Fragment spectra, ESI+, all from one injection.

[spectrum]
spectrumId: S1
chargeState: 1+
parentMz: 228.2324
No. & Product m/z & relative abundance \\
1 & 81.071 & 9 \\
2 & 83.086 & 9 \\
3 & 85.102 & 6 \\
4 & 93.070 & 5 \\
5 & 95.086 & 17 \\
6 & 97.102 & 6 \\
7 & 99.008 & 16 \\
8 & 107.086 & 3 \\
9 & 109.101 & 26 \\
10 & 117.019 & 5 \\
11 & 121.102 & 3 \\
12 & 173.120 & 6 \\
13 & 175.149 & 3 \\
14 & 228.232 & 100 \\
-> Ion formula probably C14H30NO+. Confidence 0.63. tR 5.9 min.
Assigned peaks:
- 81.071 C6H9+
- 83.086 C6H11+
- 85.102 C6H13+
- 93.070 C7H9+
- 95.086 C7H11+
- 97.102 C7H13+
- 107.086 C8H11+
- 109.101 C8H13+
- 228.232 C14H30NO+ precursor

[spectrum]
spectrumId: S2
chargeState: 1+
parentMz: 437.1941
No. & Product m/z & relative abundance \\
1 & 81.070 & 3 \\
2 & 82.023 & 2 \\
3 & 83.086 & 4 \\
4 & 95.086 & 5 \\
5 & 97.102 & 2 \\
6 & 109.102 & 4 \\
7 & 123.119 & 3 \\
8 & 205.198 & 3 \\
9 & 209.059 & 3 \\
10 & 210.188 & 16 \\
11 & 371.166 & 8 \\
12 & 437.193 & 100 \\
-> Ion formula probably C24H30NaO6+. A better scan would help confirm this. tR 5.9 min.

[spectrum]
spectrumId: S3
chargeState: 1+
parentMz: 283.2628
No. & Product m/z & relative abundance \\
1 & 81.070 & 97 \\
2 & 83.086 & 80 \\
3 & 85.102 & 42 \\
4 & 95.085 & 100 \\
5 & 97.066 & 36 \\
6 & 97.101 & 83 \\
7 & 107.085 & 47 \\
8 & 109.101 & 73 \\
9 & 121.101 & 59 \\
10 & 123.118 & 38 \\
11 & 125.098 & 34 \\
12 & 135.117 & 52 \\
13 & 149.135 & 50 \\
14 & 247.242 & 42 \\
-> Composition C18H35O2+; not identified further. A better scan would help confirm this. Confidence 0.98. tR 5.9 min.
Assigned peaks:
- 81.070 C6H9+
- 83.086 C6H11+
- 85.102 C6H13+
- 95.085 C7H11+
- 97.066 C6H9O+
- 97.101 C7H13+
- 107.085 C8H11+
- 109.101 C8H13+
- 247.242 C18H31+ (loss of 2 H2O)

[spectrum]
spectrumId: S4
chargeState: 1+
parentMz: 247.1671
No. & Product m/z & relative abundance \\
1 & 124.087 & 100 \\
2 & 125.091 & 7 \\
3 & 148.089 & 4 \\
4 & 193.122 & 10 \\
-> Ion formula probably C12H19N6+. The call may need more than this one scan. Confidence 0.66. tR 6.0 min.
Assigned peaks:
- 124.087 C6H10N3+

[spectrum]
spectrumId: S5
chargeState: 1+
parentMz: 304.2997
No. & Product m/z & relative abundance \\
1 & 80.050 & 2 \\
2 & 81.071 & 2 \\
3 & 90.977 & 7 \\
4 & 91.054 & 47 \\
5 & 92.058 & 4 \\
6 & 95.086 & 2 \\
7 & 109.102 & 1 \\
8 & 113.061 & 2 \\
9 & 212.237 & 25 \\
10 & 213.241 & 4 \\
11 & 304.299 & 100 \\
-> [M]+ of C21H38N; probably Benzododecinium, CCCCCCCCCCCC[N+](C)(C)Cc1ccccc1 or a near isomer. Likely class: Benzene and substituted derivatives. Confidence 0.89. tR 6.1 min.
Assigned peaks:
- 80.050 C5H6N+
- 81.071 C6H9+
- 91.054 C7H7+
- 95.086 C7H11+
- 212.237 C14H30N+ (loss of C7H8)
- 304.299 C21H38N+ precursor
Candidates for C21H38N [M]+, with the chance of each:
- Benzododecinium, CCCCCCCCCCCC[N+](C)(C)Cc1ccccc1, p=0.89
- other, p=0.11

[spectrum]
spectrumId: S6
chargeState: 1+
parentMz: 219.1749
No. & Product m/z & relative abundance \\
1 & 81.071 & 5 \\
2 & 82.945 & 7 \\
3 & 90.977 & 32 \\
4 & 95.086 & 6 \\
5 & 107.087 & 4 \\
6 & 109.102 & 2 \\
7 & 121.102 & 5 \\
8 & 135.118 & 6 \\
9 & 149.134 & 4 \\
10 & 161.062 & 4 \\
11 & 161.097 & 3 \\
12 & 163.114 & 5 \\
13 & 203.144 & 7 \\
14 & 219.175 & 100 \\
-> Ion formula probably C15H23O+. A better scan would help confirm this. tR 6.1 min.

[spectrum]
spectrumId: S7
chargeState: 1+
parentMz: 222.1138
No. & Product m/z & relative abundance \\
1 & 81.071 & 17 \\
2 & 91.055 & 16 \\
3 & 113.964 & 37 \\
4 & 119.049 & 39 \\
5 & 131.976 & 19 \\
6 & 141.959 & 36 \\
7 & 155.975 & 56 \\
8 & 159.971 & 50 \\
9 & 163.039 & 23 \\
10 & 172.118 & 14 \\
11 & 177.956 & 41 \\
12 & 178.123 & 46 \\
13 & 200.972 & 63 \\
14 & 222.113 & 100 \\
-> Ion formula probably C12H16NO3+. The call may need more than this one scan. Some main peaks are unassigned, so the spectrum may be mixed. tR 6.2 min.

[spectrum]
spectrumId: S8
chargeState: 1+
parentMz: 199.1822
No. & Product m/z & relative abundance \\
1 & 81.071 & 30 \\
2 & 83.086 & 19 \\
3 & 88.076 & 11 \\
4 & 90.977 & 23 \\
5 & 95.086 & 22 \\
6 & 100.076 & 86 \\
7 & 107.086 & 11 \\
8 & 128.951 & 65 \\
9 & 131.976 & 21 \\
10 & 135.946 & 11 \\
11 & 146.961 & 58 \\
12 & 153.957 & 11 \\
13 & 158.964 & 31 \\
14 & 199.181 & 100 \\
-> Fragments with one fitting formula: 100.076 C5H10NO+, 88.076 C4H10NO+, 83.086 C6H11+, 81.071 C6H9+. No confident formula. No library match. tR 6.2 min.

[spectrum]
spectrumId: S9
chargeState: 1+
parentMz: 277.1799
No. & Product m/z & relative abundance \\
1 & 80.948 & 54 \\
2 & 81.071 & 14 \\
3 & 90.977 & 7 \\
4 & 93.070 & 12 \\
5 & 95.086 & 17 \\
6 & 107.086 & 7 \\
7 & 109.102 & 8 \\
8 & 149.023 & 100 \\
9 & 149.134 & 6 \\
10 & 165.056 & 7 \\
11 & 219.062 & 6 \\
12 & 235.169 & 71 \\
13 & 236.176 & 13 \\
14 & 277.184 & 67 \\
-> Precursor loses C2H2O to 235.169. Fragments with one fitting formula: 109.102 C8H13+, 93.070 C7H9+, 81.071 C6H9+. No confident formula. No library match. tR 6.2 min.

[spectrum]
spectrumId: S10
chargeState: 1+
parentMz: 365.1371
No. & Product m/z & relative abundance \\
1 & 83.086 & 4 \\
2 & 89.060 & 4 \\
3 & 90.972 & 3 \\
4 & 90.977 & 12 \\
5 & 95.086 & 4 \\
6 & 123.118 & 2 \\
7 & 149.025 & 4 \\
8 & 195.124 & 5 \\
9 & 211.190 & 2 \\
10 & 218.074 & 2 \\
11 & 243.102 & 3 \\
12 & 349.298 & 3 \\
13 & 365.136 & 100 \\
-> Ion formula probably C20H22NaO5+. A better scan would help confirm this. tR 6.2 min.

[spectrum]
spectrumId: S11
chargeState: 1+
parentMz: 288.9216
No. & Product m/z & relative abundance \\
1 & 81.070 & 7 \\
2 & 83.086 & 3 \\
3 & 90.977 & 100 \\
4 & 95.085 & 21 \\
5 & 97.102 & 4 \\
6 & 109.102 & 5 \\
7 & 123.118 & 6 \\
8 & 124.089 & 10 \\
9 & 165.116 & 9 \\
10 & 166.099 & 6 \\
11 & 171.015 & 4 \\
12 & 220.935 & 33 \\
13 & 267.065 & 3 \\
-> Likely inorganic or metal-containing ion. Confidence 0.80. tR 6.2 min.

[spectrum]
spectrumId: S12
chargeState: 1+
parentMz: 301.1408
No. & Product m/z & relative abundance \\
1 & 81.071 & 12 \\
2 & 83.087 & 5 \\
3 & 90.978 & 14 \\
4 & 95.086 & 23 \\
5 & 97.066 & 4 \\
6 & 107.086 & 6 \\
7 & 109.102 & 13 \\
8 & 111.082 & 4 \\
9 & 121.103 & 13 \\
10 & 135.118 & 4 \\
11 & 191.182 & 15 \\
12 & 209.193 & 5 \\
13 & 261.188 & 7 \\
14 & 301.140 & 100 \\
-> Ion formula probably C16H22NaO4+. tR 6.2 min.

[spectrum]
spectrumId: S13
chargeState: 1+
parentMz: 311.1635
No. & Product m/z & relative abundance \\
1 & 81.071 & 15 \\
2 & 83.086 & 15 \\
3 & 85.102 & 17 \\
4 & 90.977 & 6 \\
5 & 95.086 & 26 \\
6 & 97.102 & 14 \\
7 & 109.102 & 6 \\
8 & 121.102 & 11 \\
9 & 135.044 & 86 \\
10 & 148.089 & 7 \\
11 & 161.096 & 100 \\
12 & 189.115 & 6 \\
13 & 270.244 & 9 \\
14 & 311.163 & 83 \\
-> [M+H]+ of C20H22O3; probably Avobenzone, COc1ccc(C(=O)CC(=O)c2ccc(C(C)(C)C)cc2)cc1 or a near isomer. Confidence 0.84. tR 6.4 min.
Assigned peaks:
- 81.071 C6H9+
- 83.086 C6H11+
- 85.102 C6H13+
- 95.086 C7H11+
- 97.102 C7H13+
- 109.102 C8H13+
- 135.044 C8H7O2+
- 161.096 C11H13O+
- 311.163 C20H23O3+ precursor
Candidates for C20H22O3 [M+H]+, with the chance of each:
- Avobenzone, COc1ccc(C(=O)CC(=O)c2ccc(C(C)(C)C)cc2)cc1, p=0.48
- other, p=0.52

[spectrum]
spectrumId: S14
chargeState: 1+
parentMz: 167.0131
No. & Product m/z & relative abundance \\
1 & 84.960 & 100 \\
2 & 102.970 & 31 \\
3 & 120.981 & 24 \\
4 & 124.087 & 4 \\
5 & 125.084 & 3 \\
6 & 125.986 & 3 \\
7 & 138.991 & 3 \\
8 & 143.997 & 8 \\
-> Likely inorganic or metal-containing ion. Confidence 0.80. tR 6.4 min.

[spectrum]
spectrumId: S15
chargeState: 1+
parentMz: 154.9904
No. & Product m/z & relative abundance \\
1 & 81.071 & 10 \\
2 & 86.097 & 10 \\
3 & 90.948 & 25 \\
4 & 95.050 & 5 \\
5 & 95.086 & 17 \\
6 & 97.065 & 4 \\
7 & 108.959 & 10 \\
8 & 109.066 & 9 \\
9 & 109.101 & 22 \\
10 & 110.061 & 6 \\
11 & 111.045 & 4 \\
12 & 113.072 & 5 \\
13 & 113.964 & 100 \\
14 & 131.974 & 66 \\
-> Reads as iron adduct ion (FeC4H7N2O+). Confidence 0.92. tR 6.4 min.

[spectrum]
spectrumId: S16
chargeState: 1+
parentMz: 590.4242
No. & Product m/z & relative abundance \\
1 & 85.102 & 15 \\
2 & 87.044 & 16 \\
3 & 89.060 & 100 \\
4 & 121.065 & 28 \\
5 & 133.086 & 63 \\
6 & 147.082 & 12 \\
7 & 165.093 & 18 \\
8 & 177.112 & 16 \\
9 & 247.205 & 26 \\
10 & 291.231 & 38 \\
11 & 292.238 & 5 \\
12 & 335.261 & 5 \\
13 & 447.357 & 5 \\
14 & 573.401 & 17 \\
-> [M+NH4]+ of C31H56O9; a weak lead is CCCCCCCCCc1ccc(OCCOCCOCCOCCOCCOCCOCCOCCO)cc1 or something close to it. Likely class: Phenol ethers. Confidence 0.52. tR 6.4 min.
Assigned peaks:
- 85.102 C6H13+
- 87.044 C4H7O2+
- 121.065 C8H9O+
- 247.205 C17H27O+
- 291.231 C19H31O2+
- 573.401 C31H57O9+ (loss of NH3)
Candidates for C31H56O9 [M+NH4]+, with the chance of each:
- CCCCCCCCCc1ccc(OCCOCCOCCOCCOCCOCCOCCOCCO)cc1, p=0.30
- CCCCCCC(C)(C)c1ccc(OCCOCCOCCOCCOCCOCCOCCOCCO)cc1, p=0.20
- other, p=0.50

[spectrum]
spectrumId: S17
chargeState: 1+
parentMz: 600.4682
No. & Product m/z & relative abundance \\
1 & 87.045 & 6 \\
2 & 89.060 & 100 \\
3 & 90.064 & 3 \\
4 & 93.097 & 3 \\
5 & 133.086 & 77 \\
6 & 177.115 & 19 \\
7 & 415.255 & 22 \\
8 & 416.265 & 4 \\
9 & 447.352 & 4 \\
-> [M+NH4]+ of C30H62O10; probably Polidocanol, CCCCCCCCCCCCOCCOCCOCCOCCOCCOCCOCCOCCOCCO or a near isomer. Likely class: Organooxygen compounds. Confidence 0.85. tR 6.4 min.
Assigned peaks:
- 87.045 C4H7O2+
- 89.060 C4H9O2+
- 133.086 C6H13O3+
- 177.115 C11H15NO+•
- 415.255 C18H39O10+
Candidates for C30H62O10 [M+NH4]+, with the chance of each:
- Polidocanol, CCCCCCCCCCCCOCCOCCOCCOCCOCCOCCOCCOCCOCCO, p=0.85
- other, p=0.15

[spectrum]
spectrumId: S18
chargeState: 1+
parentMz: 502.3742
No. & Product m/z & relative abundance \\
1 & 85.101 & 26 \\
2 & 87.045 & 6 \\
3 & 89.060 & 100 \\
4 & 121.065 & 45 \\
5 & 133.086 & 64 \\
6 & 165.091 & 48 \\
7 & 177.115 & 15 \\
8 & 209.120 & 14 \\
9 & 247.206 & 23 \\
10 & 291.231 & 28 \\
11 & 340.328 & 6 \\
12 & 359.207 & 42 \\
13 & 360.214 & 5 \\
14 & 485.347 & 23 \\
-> [M+NH4]+ of C27H48O7; a weak lead is CCCCCCCCCc1ccc(OCCOCCOCCOCCOCCOCCO)cc1 or something close to it. Confidence 0.51. tR 6.4 min.
Assigned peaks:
- 85.101 C6H13+
- 87.045 C4H7O2+
- 121.065 C8H9O+
- 165.091 C10H13O2+
- 209.120 C15H15N+•
- 247.206 C17H27O+
- 359.207 C18H31O7+
- 485.347 C27H49O7+ (loss of NH3)
Candidates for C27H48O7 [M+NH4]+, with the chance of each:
- CCCCCCC(C)(C)c1ccc(OCCOCCOCCOCCOCCOCCO)cc1, p=0.21
- CCCCCCCCCc1ccc(OCCOCCOCCOCCOCCOCCO)cc1, p=0.14
- other, p=0.65

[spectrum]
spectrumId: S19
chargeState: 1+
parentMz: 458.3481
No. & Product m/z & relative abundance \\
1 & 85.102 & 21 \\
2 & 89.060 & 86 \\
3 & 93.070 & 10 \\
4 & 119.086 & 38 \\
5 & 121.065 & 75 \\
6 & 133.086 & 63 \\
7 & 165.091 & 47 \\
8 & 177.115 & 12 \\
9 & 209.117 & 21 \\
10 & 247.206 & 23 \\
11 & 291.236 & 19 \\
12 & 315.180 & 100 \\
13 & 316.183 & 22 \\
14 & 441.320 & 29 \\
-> [M+NH4]+ of C25H44O6; a weak lead is CCCCCCCCCc1ccc(OCCOCCOCCOCCOCCO)cc1 or something close to it. Confidence 0.51. tR 6.4 min.
Assigned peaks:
- 85.102 C6H13+
- 93.070 C7H9+
- 119.086 C9H11+
- 121.065 C8H9O+
- 165.091 C10H13O2+
- 209.117 C12H17O3+
- 247.206 C17H27O+
- 315.180 C16H27O6+
- 441.320 C25H45O6+ (loss of NH3)
Candidates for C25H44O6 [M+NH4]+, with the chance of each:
- CCCCCCC(C)(C)c1ccc(OCCOCCOCCOCCOCCO)cc1, p=0.28
- CCCCCCCCCc1ccc(OCCOCCOCCOCCOCCO)cc1, p=0.14
- other, p=0.58

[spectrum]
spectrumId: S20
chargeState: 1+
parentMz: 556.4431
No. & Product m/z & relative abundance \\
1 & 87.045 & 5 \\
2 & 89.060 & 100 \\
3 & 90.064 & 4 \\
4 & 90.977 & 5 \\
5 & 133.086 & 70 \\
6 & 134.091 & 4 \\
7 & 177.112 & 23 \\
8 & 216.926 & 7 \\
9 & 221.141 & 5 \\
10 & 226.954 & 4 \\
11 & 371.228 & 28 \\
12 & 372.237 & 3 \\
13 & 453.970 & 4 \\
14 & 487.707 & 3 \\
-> [M+NH4]+ of C28H58O9; probably Octaethylene glycol monododecyl ether, CCCCCCCCCCCCOCCOCCOCCOCCOCCOCCOCCOCCO or a near isomer. Likely class: Organooxygen compounds. Confidence 0.73. tR 6.5 min.
Assigned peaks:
- 87.045 C4H7O2+
- 89.060 C4H9O2+
- 133.086 C6H13O3+
- 177.112 C8H17O4+
- 371.228 C16H35O9+
Candidates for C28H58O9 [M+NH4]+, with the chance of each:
- Octaethylene glycol monododecyl ether, CCCCCCCCCCCCOCCOCCOCCOCCOCCOCCOCCOCCO, p=0.73
- other, p=0.27

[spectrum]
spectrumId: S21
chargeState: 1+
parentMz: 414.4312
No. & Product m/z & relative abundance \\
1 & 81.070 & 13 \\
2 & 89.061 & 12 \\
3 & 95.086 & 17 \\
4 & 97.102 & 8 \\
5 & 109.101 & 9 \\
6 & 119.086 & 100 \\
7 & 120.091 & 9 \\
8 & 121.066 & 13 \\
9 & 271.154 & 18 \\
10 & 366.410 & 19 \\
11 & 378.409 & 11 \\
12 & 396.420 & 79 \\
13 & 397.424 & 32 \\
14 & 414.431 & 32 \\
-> C26H56NO2+; most likely C26H55NO2 as [M+H]+. No structure assigned. tR 6.5 min.

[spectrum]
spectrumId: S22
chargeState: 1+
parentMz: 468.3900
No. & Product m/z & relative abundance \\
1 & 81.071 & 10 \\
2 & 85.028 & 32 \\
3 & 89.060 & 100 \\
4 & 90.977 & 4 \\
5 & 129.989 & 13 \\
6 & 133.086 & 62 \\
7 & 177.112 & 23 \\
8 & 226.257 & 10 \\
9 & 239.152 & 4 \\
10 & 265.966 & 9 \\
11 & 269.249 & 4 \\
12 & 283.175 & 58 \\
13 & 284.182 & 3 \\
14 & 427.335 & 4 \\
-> C24H54NO7+; most likely C24H50O7 as [M+NH4]+. No structure assigned. Likely class: Organooxygen compounds. Confidence 0.78. tR 6.5 min.
Assigned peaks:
- 81.071 C6H9+
- 85.028 C4H5O2+
- 283.175 C12H27O7+
Candidates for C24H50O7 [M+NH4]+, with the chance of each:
- Hexaethylene glycol monododecyl ether, CCCCCCCCCCCCOCCOCCOCCOCCOCCOCCO, p=0.19
- CCCCCCCCCCC(C)OCCOCCOCCOCCOCCOCCO (in silico), p=0.06
- CCCCCCCC(CCCC)OCCOCCOCCOCCOCCOCCO, p=0.06
- CCCCCCCCCC(CC)OCCOCCOCCOCCOCCOCCO (in silico), p=0.03
- other, p=0.66

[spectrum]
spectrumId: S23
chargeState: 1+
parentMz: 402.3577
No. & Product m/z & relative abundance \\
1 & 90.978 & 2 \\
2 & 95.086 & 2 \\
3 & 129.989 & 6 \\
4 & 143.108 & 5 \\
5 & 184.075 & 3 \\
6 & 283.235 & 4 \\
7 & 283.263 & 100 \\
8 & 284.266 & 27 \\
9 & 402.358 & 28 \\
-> [M]+ of C23H48NO4; a weak lead is 2-hexadecanoyloxyethyl-bis(2-hydroxyethyl)-methylazanium, CCCCCCCCCCCCCCCC(=O)OCC[N+](C)(CCO)CCO or something close to it. Confidence 0.69. tR 6.5 min.
Assigned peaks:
- 283.263 C18H35O2+
- 402.358 C23H48NO4+ precursor
Candidates, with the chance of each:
- 2-hexadecanoyloxyethyl-bis(2-hydroxyethyl)-methylazanium, CCCCCCCCCCCCCCCC(=O)OCC[N+](C)(CCO)CCO as [M]+, p=0.69
- 2-[2-[2-(methylamino)ethoxy]ethoxy]ethyl hexadecanoate, CCCCCCCCCCCCCCCC(=O)OCCOCCOCCNC as [M+H]+, p=0.05
- other, p=0.26

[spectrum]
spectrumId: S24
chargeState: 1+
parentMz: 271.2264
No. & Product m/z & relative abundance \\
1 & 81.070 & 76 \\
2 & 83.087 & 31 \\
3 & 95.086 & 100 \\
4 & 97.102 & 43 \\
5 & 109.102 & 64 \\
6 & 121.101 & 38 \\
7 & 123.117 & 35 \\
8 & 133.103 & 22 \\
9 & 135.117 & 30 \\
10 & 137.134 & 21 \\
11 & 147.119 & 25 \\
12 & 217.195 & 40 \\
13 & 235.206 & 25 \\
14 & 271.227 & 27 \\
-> Ion formula probably C16H31O3+. This ion alone may not settle the call. Confidence 0.74. tR 6.6 min.
Assigned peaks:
- 81.070 C6H9+
- 83.087 C6H11+
- 95.086 C7H11+
- 97.102 C7H13+
- 217.195 C16H25+ (loss of 3 H2O)
- 235.206 C16H27O+ (loss of 2 H2O)
- 271.227 C16H31O3+ precursor

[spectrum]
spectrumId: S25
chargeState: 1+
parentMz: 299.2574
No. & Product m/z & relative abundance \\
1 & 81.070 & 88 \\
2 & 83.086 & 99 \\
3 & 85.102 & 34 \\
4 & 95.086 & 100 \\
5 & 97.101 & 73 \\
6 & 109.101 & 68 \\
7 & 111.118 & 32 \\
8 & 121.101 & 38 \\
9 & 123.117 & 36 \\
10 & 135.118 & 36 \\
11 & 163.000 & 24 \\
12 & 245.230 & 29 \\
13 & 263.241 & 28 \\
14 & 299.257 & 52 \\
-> C18H35O3+; most likely C18H34O3 as [M+H]+. No structure assigned. Confidence 0.79. tR 6.6 min.
Assigned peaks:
- 81.070 C6H9+
- 83.086 C6H11+
- 85.102 C6H13+
- 95.086 C7H11+
- 97.101 C7H13+
- 109.101 C8H13+
- 299.257 C18H35O3+ precursor
Candidates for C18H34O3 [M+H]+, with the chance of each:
- FA 18:1+1O, CCCCCCCCC1OC1CCCCCCCC(=O)O, p=0.30
- 10-Oxooctadecanoic acid, CCCCCCCCC(=O)CCCCCCCCC(=O)O, p=0.05
- 12-Oxooctadecanoic acid, CCCCCCC(=O)CCCCCCCCCCC(=O)O, p=0.04
- other, p=0.61

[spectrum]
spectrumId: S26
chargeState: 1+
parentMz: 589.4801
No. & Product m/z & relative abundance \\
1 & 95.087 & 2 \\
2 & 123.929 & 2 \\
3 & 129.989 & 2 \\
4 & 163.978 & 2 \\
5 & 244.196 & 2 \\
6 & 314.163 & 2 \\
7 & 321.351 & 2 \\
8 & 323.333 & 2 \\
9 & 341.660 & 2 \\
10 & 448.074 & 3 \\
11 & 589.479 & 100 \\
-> Ion formula probably C35H66NaO5+. This ion alone may not settle the call. tR 6.6 min.

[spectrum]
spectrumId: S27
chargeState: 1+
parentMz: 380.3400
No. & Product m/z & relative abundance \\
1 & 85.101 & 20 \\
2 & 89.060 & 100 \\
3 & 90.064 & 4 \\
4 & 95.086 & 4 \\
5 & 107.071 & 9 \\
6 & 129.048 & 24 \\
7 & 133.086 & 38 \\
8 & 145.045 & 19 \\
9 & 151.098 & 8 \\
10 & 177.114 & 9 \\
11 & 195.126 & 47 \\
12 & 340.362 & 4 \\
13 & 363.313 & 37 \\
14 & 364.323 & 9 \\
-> Precursor loses NH3 to 363.313. Fragments with one fitting formula: 151.098 C7H11N4+, 133.086 C6H13O3+, 89.060 C4H9O2+, 85.101 C6H13+. Commonly read as 133.086 (polyethylene glycol unit), 89.060 (polyethylene glycol unit), though other structures fit. No confident formula. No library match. tR 6.7 min.

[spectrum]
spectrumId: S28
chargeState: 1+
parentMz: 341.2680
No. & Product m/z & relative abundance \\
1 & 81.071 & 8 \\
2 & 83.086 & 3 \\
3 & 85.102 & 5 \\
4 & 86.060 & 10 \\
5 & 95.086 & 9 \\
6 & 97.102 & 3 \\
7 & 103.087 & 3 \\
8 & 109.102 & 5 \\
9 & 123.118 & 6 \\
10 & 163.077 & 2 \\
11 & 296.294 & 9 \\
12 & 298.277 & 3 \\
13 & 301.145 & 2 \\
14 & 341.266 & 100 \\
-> Fragments with one fitting formula: 109.102 C8H13+, 103.087 C4H11N2O+, 97.102 C7H13+, 95.086 C7H11+, 86.060 C4H8NO+, 85.102 C6H13+. No confident formula. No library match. tR 6.7 min.

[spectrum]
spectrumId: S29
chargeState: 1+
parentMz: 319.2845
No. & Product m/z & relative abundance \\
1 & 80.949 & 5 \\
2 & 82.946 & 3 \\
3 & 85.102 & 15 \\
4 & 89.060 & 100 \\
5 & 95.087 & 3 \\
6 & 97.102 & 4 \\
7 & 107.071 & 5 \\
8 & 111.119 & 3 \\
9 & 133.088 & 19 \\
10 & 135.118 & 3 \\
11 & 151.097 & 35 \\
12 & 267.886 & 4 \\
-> [M+H]+ of C18H38O4; a weak lead is Triethylene Glycol Monododecyl Ether, CCCCCCCCCCCCOCCOCCOCCO or something close to it. This ion alone may not settle the call. Confidence 0.56. tR 6.7 min.
Assigned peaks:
- 97.102 C7H13+
- 151.097 C6H15O4+

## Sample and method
Instrument: Q Exactive
Study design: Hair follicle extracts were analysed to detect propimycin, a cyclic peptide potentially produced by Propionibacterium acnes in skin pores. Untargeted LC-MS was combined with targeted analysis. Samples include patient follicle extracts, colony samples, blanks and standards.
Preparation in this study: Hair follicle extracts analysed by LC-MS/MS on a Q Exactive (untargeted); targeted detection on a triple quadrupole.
Sample: run type: standard
Dataset: hair follicles propimycin detection
MassIVE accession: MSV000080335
